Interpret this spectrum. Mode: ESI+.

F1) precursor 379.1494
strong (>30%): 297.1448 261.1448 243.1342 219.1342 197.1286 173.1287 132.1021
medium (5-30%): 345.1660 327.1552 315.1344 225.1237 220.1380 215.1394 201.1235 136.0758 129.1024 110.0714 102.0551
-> Mass differences fit CH2O2 + H2O to 315.1344. Fragments with one fitting formula: 173.1287 C8H17N2O2+, 136.0758 C8H10NO+, 132.1021 C6H14NO2+, 110.0714 C5H8N3+, 102.0551 C4H8NO2+. Ranked ion formulas (unconfirmed): C18H23N2O7+ (89% of fragment height). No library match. tR 56 s.

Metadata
Source: Chitinophaga sp. CF118
MS platform: Q Exactive
Preparation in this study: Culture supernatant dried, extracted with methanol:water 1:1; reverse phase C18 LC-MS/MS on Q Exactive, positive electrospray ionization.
Sample metadata: material: culture supernatant; extract: methanol-water (1:1); medium: R2A; method: C18 reverse phase, positive mode, Q Exactive; strain: Chitinophaga sp. CF118
Project: Populus trees 153 microbial isolates
